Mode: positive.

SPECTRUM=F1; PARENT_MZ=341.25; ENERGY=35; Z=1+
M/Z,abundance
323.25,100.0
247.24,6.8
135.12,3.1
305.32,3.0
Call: Ion formula probably C23H33O2+. The call may need more than this one scan. RT 86.4 min.

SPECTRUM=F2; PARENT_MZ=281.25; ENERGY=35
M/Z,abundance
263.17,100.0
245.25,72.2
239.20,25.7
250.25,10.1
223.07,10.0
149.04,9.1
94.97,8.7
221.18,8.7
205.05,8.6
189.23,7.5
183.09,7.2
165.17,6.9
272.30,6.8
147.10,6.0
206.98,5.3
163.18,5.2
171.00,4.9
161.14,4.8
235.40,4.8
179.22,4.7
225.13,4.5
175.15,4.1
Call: Ion formula probably C18H33O2+. The call may need more than this one scan. RT 87.4 min.

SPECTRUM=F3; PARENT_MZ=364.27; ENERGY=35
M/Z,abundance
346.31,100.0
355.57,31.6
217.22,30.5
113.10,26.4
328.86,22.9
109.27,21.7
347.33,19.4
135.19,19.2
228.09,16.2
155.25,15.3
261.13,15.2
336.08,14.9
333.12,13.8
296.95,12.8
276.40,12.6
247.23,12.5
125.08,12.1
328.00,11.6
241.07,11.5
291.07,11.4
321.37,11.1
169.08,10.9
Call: Ion formula probably C18H38NO6+. The call may need more than this one scan. RT 87.7 min.

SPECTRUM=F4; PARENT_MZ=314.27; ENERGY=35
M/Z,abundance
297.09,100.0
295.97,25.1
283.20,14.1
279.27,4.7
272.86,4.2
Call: Ion formula probably C18H36NO3+. The call may need more than this one scan. RT 86.8 min.

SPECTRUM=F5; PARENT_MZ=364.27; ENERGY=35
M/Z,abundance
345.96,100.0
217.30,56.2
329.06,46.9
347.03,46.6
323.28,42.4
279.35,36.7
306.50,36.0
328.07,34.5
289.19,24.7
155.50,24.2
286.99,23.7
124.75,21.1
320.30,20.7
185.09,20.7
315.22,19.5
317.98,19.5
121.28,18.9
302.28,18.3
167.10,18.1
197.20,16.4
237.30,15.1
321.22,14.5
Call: Ion formula probably C18H38NO6+. The call may need more than this one scan. RT 86.7 min.

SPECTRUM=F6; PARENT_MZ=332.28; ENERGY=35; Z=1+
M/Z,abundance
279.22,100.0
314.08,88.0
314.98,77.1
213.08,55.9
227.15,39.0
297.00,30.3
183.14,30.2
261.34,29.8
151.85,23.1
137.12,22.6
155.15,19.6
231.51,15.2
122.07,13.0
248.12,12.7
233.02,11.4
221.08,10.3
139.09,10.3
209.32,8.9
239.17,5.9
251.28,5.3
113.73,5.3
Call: Ion formula probably C18H38NO4+. The call may need more than this one scan. RT 87.6 min.

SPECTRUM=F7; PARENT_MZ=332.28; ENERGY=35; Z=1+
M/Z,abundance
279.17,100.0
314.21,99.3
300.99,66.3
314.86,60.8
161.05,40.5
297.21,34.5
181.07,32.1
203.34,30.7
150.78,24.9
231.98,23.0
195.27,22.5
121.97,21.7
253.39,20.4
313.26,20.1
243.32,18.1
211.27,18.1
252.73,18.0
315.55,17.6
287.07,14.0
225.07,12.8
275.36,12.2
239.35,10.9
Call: Ion formula probably C18H38NO4+. The call may need more than this one scan. RT 85.0 min.

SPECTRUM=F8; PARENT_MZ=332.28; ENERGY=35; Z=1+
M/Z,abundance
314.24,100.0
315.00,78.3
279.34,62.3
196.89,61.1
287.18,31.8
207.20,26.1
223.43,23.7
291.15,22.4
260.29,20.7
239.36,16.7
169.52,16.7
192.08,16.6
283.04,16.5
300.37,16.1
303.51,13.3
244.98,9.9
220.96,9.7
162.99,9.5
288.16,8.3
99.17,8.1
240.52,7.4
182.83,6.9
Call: Ion formula probably C18H38NO4+. The call may need more than this one scan. RT 86.3 min.

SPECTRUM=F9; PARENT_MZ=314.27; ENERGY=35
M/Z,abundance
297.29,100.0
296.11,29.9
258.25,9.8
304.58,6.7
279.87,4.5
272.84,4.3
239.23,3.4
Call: Ion formula probably C18H36NO3+. The call may need more than this one scan. RT 85.5 min.

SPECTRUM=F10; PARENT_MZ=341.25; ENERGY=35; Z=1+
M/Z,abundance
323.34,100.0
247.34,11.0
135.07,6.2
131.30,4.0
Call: Ion formula probably C23H33O2+. The call may need more than this one scan. RT 85.6 min.

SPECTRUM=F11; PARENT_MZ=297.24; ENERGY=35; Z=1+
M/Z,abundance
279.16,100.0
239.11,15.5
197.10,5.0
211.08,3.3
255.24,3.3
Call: Ion formula probably C18H33O3+. The call may need more than this one scan. RT 85.5 min.

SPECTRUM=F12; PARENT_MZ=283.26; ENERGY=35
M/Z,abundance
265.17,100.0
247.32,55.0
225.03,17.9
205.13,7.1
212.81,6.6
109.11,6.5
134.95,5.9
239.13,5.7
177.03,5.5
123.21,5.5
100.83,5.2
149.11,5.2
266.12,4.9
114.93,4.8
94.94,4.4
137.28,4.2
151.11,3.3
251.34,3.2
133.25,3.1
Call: Ion formula probably C18H35O2+. The call may need more than this one scan. RT 86.5 min.

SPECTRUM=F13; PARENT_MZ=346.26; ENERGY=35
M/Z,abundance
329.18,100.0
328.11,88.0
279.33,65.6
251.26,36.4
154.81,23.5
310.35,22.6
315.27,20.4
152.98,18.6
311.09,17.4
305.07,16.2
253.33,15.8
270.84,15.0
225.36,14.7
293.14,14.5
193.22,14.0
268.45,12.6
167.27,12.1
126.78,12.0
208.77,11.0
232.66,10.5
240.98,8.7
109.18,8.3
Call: Ion formula probably C18H36NO5+. The call may need more than this one scan. RT 87.9 min.

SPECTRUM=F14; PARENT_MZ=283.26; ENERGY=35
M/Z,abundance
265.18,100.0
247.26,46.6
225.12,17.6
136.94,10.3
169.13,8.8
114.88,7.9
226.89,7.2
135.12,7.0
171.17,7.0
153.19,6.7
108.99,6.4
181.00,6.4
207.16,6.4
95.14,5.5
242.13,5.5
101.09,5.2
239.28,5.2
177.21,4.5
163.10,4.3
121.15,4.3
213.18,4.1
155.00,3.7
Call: Ion formula probably C18H35O2+. The call may need more than this one scan. RT 85.7 min.

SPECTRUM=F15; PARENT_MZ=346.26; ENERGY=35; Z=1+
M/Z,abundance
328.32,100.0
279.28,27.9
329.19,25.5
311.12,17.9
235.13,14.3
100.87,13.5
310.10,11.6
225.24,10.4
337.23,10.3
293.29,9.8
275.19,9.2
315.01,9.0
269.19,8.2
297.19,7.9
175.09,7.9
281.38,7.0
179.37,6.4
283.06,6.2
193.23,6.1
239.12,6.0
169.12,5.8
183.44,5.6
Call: Ion formula probably C18H36NO5+. The call may need more than this one scan. RT 85.7 min.

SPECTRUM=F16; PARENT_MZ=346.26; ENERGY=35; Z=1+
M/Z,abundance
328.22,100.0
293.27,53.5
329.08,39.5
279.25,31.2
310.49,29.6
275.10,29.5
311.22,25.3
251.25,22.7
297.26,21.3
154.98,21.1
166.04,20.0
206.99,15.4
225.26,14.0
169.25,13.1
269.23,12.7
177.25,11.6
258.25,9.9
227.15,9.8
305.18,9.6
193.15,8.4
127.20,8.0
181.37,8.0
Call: Ion formula probably C18H36NO5+. The call may need more than this one scan. RT 87.4 min.

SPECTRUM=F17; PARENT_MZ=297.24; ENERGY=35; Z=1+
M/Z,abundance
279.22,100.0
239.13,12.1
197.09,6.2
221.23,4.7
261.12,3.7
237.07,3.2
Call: Ion formula probably C18H33O3+. The call may need more than this one scan. RT 86.4 min.

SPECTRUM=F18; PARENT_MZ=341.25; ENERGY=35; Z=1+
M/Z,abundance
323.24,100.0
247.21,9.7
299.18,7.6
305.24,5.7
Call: Ion formula probably C23H33O2+. The call may need more than this one scan. Confidence 0.80. RT 87.3 min.

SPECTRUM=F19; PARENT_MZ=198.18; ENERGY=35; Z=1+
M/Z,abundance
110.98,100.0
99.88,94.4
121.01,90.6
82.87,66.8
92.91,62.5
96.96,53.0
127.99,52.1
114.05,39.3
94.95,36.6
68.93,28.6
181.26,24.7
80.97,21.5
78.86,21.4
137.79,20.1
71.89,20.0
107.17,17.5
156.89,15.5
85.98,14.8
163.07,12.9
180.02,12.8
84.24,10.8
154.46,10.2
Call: Ion formula probably C12H24NO+. The call may need more than this one scan. RT 85.7 min.

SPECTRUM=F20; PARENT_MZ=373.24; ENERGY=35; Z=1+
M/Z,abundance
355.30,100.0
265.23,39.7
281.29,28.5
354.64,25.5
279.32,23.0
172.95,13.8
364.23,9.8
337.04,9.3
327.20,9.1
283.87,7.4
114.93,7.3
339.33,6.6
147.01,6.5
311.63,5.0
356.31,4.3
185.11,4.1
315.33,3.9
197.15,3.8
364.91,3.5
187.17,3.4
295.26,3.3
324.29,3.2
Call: Ion formula probably C23H33O4+. The call may need more than this one scan. RT 86.9 min.

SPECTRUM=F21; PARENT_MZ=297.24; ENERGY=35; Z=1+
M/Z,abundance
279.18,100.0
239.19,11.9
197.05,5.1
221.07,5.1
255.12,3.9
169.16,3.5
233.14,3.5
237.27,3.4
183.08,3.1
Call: Ion formula probably C18H33O3+. A better scan would help confirm this. RT 85.0 min.

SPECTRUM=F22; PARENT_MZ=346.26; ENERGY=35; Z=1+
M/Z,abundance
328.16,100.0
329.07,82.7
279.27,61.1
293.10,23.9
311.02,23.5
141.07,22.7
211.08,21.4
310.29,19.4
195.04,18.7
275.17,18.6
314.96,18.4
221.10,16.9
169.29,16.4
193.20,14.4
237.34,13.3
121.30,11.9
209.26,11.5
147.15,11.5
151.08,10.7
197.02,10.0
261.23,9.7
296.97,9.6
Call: Ion formula probably C18H36NO5+. The call may need more than this one scan. RT 86.6 min.

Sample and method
Instrument: LTQ-FT (Thermo Fisher Scientific)
Sample: a blank or control run
Study: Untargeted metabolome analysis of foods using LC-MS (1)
